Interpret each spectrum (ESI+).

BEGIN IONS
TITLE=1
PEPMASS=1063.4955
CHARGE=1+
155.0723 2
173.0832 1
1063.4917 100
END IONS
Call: Tentative composition C48H80NaO24+. Another ion of the same compound would help confirm this. Eluted at 5.5 min.

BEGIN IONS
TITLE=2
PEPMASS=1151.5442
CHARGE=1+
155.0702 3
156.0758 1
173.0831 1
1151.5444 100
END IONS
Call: Tentative composition C52H88NaO26+. Another ion of the same compound would help confirm this. (p = 0.76). Eluted at 5.5 min.

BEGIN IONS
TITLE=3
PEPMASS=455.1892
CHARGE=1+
83.0496 6 C5H7O+
111.0442 16 C6H7O2+
129.0546 5 C6H9O3+
155.0701 52
156.0735 5
173.0806 19 C8H13O4+
208.1015 13
217.1068 12 C10H17O5+
261.1331 4 C12H21O6+
455.1880 100 C20H32NaO10+ precursor
END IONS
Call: [2M+Na]+ of C10H16O5; best candidate, uncertain: Lactone G (AA-DEG), O=C1CCCCC(=O)OCCOCCO1. Another ion of the same compound would help confirm this. (p = 0.55). Eluted at 5.5 min.

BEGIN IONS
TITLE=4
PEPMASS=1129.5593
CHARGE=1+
83.0497 7 C5H7O+
89.0602 11 C4H9O2+
111.0443 16 C6H7O2+
155.0702 100
156.0735 9
173.0808 31 C8H13O4+
217.1069 25 C10H17O5+
261.1331 9 C12H21O6+
389.1804 7 C18H29O9+
433.2065 7 C20H33O10+
END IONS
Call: C52H89O26+; most likely C26H44O13 as [2M+H]+. No structure assigned. Likely class: Carboxylic acids and derivatives. Another ion of the same compound would help confirm this. (p = 0.80). Eluted at 5.5 min.

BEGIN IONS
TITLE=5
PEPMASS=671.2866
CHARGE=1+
83.0497 1 C5H7O+
111.0443 4 C6H7O2+
129.0547 1 C6H9O3+
155.0701 15
156.0757 1
173.0807 4 C8H13O4+
208.1015 2
217.1068 4 C10H17O5+
261.1373 1
671.2876 100 C30H48NaO15+ precursor
END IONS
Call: C30H48NaO15+; most likely C30H48O15 as [M+Na]+. No structure assigned. Likely class: Carboxylic acids and derivatives. Another ion of the same compound would help confirm this. (p = 0.86). Eluted at 5.5 min.

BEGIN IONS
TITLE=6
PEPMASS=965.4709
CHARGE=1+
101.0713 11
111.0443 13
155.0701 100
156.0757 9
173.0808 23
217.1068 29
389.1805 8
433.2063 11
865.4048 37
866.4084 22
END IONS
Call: By mass alone: 111.0443 C6H7O2+, 101.0713 C4H9N2O+. Eluted at 5.5 min.

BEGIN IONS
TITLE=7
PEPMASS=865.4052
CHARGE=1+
83.0497 6 C5H7O+
111.0443 15 C6H7O2+
127.0754 4 C7H11O2+
155.0702 100
156.0735 8
173.0808 23 C8H13O4+
217.1068 30 C10H17O5+
389.1802 8 C18H29O9+
433.2065 11 C20H33O10+
865.4047 14 C40H65O20+ precursor
END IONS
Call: C40H65O20+; most likely C40H64O20 as [M+H]+. No structure assigned. (p = 0.81). Eluted at 5.6 min.
Possible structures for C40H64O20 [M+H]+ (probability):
- O=C1CCCCC(=O)OCCOCCOC(=O)CCCCC(=O)OCCOCCOC(=O)CCCCC(=O)OCCOCCOC(=O)CCCCC(=O)OCCOCCO1 (in silico), p=20%
- other, p=80%

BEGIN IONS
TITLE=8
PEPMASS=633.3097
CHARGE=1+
83.0497 8 C5H7O+
101.0602 6 C5H9O2+
111.0444 27 C6H7O2+
129.0547 14 C6H9O3+
155.0702 100
156.0734 9
173.0808 64 C8H13O4+
217.1069 37 C10H17O5+
389.1800 10 C18H29O9+
633.3115 17 C30H49O14+ precursor
END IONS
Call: Tentative composition C30H49O14+. (p = 0.69). Eluted at 5.5 min.

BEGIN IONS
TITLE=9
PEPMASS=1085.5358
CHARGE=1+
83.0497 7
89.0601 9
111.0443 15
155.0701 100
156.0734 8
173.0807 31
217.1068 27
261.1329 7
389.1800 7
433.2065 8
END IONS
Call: By mass alone: 111.0443 C6H7O2+, 89.0601 C4H9O2+, 83.0497 C5H7O+. Eluted at 5.5 min.

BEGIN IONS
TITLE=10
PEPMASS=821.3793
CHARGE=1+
83.0497 7 C5H7O+
111.0443 18 C6H7O2+
127.0754 4 C7H11O2+
155.0701 100
156.0734 9
173.0807 33 C8H13O4+
217.1068 34 C10H17O5+
389.1801 12 C18H29O9+
433.2065 11 C20H33O10+
821.3792 12 C38H61O19+ precursor
END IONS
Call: Tentative composition C38H61O19+. (p = 0.58). Eluted at 5.5 min.
Possible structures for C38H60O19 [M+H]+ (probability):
- O=C1CCCCC(=O)OCCOCCOC(=O)CCCCC(=O)OCCOC(=O)CCCCC(=O)OCCOCCOC(=O)CCCCC(=O)OCCOCCO1 (in silico), p=18%
- other, p=82%

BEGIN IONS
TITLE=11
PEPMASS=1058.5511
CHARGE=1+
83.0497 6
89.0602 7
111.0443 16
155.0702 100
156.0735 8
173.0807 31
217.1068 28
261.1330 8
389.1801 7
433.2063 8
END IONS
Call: By mass alone: 111.0443 C6H7O2+, 89.0602 C4H9O2+, 83.0497 C5H7O+. Eluted at 5.5 min.

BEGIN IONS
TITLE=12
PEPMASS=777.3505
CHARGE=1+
83.0497 7 C5H7O+
111.0443 18 C6H7O2+
129.0547 5 C6H9O3+
155.0701 100
156.0735 9
173.0808 54 C8H13O4+
217.1069 27 C10H17O5+
345.1541 6 C16H25O8+
389.1802 17 C18H29O9+
777.3529 7 C36H57O18+ precursor
END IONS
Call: Tentative composition C36H57O18+. Another ion of the same compound would help confirm this. (p = 0.67). Eluted at 5.5 min.

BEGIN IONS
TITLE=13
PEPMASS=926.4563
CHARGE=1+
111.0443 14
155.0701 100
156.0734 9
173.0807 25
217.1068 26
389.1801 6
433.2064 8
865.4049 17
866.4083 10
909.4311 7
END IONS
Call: By mass alone: 111.0443 C6H7O2+. Eluted at 5.5 min.

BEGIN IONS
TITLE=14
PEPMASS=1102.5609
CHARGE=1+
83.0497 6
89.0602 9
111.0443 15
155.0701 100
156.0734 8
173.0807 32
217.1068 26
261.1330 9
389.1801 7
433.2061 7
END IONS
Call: By mass alone: 111.0443 C6H7O2+, 89.0602 C4H9O2+, 83.0497 C5H7O+. Eluted at 5.5 min.

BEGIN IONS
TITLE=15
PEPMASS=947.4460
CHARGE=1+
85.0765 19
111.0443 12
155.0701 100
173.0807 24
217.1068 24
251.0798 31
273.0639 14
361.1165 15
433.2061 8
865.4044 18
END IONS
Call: By mass alone: 111.0443 C6H7O2+, 85.0765 C4H9N2+. Eluted at 5.5 min.

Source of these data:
Source: Homo sapiens
Instrument: Q Exactive
Preparation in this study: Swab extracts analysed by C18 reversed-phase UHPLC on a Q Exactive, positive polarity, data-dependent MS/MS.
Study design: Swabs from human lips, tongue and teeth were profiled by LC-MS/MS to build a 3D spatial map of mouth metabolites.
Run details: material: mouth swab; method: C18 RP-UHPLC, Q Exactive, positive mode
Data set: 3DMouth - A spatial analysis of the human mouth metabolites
Keywords: Human, Swab, Mouth, Teeth
